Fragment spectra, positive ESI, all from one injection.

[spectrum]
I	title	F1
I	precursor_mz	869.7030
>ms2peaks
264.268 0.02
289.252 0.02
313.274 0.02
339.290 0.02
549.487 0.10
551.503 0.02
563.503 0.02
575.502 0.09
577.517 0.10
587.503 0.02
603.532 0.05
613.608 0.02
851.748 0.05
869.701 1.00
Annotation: Tentative composition C53H98KO6+. Retention 623 s.
Peak formulas, by exact mass: 289.252 C20H33O+; 313.274 C19H37O3+; 339.290 C21H39O3+; 549.487 C35H65O4+; 551.503 C35H67O4+; 563.503 C36H67O4+; 575.502 C37H67O4+; 577.517 C37H69O4+; 587.503 C38H67O4+; 603.532 C39H71O4+; 869.701 C53H98KO6+ precursor

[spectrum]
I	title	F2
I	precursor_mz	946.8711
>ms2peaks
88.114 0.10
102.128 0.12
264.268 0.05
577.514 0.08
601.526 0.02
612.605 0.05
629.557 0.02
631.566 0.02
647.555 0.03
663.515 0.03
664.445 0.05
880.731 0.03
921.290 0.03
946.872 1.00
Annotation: Tentative composition C60H116NO6+. A better scan would help confirm this. Retention 629 s.
Peak formulas, by exact mass: 264.268 C18H34N+; 577.514 C37H69O4+; 612.605 C42H78NO+; 631.566 C41H75O4+; 647.555 C41H75O5+; 946.872 C60H116NO6+ precursor

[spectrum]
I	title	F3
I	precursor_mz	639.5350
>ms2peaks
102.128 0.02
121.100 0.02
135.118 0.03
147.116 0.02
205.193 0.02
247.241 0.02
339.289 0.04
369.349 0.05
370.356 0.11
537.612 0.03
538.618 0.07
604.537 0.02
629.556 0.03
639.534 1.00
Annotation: Tentative composition C42H71O4+. Retention 630 s.
Peak formulas, by exact mass: 135.118 C10H15+; 147.116 C11H15+; 247.241 C18H31+; 339.289 C21H39O3+; 369.349 C27H45+; 639.534 C42H71O4+ precursor

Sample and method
Sample origin: Homo sapiens
Run details: medium: delipidated serum DMEM; dose: 200 uM; strain: Huh7 Lok cell line; genotype: empty vector; time: 24 h; method: QTOF positive mode; treatment: oleic acid; material: cells
Title: Metabolomics Workbench ST000685 - GNPS - Lipidomics analysis for human liver cell lines
Accession: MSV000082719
